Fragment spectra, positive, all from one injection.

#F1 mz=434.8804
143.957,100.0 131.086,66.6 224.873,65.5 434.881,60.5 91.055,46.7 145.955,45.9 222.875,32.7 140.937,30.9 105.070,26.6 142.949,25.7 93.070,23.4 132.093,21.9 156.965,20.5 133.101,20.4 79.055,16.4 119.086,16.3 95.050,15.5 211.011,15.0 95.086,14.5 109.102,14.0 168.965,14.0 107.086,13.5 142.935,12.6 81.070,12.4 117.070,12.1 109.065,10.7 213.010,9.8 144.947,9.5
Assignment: Fragments with one fitting formula: 131.086 C10H11+, 105.070 C8H9+, 93.070 C7H9+, 91.055 C7H7+, 79.055 C6H7+. Often a marker: 91.055 (benzyl or tropylium); isomers are possible. RT = 8.6 min

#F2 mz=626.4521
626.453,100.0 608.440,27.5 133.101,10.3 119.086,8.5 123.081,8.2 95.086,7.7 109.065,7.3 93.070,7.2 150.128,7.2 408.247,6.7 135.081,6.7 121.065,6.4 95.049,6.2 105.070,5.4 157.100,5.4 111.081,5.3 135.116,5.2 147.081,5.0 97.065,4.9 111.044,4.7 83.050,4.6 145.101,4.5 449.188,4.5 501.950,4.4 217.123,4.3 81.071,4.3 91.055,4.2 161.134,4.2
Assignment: Tentative composition C37H60N3O5+. This ion alone may not settle the call. Confidence 0.60. RT = 8.6 min

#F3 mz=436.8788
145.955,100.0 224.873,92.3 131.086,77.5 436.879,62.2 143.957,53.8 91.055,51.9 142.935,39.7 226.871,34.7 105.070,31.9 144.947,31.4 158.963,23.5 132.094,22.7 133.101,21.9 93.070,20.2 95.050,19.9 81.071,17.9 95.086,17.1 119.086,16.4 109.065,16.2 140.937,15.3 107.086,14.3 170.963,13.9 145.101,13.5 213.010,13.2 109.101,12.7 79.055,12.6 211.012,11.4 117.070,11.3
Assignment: Fragments with one fitting formula: 131.086 C10H11+, 105.070 C8H9+, 95.050 C6H7O+, 93.070 C7H9+, 91.055 C7H7+. Often a marker: 91.055 (benzyl or tropylium); isomers are possible. RT = 8.6 min

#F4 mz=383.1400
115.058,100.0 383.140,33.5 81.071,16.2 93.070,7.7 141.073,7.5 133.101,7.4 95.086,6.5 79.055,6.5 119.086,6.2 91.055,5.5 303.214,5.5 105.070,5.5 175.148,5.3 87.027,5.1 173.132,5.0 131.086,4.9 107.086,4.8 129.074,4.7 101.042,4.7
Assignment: Fragments with one fitting formula: 119.086 C9H11+, 95.086 C7H11+, 93.070 C7H9+, 81.071 C6H9+, 79.055 C6H7+. RT = 8.7 min

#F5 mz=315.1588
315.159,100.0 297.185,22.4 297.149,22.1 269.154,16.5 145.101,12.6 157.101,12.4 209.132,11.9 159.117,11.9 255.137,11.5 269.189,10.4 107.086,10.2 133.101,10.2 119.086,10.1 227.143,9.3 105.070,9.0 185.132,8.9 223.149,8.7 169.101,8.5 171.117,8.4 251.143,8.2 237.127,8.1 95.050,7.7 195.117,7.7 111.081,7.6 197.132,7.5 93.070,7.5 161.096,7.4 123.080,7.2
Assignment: Ion formula C19H23O4+; adduct and structure open. Confidence 1.00. RT = 8.7 min

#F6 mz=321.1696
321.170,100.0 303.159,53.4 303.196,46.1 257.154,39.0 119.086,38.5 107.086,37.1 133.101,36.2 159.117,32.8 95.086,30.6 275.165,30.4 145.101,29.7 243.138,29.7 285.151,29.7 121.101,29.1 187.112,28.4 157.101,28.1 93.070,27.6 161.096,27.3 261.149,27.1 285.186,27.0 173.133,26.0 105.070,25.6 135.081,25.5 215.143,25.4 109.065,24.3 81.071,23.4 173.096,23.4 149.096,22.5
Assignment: C18H25O5+; most likely C18H24O5 as [M+H]+. No structure assigned. Confidence 0.90. RT = 8.7 min

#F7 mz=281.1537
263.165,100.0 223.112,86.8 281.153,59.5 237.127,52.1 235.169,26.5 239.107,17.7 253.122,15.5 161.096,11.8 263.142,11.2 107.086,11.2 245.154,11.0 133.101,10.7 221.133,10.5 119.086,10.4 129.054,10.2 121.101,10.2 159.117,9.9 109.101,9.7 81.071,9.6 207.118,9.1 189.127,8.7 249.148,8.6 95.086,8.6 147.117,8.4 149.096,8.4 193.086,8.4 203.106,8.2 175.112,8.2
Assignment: Ion formula C19H21O2+; adduct and structure open. Confidence 0.98. RT = 8.7 min

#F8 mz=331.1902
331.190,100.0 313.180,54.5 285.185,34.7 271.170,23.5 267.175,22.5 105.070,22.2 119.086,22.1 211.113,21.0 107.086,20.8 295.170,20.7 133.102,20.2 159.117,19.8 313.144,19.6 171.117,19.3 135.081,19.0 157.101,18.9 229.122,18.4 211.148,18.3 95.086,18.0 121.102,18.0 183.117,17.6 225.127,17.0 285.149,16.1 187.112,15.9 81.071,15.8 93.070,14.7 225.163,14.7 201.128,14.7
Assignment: Ion formula C20H27O4+; adduct and structure open. Confidence 1.00. RT = 8.7 min

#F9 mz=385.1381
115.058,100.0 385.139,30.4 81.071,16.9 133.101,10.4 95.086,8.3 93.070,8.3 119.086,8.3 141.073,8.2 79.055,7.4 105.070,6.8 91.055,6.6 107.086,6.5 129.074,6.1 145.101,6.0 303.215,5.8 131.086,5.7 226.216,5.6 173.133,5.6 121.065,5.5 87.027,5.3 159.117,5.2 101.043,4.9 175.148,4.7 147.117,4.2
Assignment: Fragments with one fitting formula: 119.086 C9H11+, 95.086 C7H11+, 93.070 C7H9+, 81.071 C6H9+, 79.055 C6H7+. RT = 8.8 min

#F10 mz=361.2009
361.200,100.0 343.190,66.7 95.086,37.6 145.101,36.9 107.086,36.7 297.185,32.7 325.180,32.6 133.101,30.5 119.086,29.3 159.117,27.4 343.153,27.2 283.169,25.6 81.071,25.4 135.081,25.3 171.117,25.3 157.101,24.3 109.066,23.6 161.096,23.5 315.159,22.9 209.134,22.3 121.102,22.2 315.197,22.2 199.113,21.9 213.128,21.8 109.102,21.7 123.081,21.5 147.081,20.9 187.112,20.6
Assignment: Assigned ions: 297.185 C20H25O2+, 107.086 C8H11+, 95.086 C7H11+. Ion formula C21H29O5+; adduct and structure open. Confidence 1.00. RT = 8.8 min

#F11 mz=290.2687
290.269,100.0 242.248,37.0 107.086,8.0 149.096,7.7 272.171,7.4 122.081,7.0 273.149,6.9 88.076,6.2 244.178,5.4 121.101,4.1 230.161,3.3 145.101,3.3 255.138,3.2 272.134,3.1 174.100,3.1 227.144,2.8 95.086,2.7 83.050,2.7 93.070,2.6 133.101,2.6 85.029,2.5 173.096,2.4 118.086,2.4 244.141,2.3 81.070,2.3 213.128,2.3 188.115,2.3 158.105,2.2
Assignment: Peaks explained: 242.248 C15H32NO+, 122.081 C4H12NO3+, 107.086 C8H11+, 95.086 C7H11+, 88.076 C4H10NO+, 83.050 C5H7O+. Tentative composition C16H36NO3+. Confidence 0.89. RT = 8.9 min

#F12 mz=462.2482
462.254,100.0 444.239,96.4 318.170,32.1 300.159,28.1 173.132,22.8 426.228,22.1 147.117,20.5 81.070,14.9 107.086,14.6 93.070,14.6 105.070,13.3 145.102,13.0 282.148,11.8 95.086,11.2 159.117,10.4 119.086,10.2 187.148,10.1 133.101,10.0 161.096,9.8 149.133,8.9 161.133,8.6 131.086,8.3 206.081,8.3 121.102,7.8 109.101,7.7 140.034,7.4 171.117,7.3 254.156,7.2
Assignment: Precursor loses H2O to 444.239, 2 H2O to 426.228. Fragments with one fitting formula: 147.117 C11H15+, 107.086 C8H11+, 105.070 C8H9+, 93.070 C7H9+, 81.070 C6H9+. RT = 8.9 min

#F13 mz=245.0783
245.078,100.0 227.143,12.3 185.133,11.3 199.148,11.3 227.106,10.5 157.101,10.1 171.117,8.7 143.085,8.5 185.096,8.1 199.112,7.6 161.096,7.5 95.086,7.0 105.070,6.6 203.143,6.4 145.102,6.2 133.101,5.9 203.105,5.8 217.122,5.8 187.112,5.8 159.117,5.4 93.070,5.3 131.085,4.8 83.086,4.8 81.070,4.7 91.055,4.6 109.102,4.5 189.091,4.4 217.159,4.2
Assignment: Tentative composition C12H14NaO4+. RT = 8.9 min

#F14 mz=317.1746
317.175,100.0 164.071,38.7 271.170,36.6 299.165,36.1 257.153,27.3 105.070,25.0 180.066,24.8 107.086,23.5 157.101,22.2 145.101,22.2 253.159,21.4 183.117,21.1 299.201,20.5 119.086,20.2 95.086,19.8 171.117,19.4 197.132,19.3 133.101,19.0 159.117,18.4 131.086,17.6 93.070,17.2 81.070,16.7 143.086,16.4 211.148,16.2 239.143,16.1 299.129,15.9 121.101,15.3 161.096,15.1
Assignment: C19H25O4+; most likely C19H24O4 as [M+H]+. No structure assigned. Confidence 0.73. RT = 8.9 min

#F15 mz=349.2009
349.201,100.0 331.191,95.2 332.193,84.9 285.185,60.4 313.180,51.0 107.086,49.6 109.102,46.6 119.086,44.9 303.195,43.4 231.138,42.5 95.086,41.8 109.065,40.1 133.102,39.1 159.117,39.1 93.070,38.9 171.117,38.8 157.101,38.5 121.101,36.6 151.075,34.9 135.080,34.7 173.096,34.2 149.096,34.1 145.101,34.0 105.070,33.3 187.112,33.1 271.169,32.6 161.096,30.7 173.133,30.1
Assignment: Assigned ions: 331.191 C20H27O4+, 313.180 C20H25O3+, 285.185 C19H25O2+. C20H29O5+; most likely C20H28O5 as [M+H]+. No structure assigned. Confidence 0.83. RT = 8.9 min

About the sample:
Source given for the study: environmental samples
Acquired on: Q Exactive
Study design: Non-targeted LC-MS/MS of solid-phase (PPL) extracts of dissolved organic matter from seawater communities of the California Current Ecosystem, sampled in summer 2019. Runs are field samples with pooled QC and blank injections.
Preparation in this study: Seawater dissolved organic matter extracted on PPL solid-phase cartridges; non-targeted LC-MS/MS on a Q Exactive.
Extract: PPL solid-phase extraction
Setting: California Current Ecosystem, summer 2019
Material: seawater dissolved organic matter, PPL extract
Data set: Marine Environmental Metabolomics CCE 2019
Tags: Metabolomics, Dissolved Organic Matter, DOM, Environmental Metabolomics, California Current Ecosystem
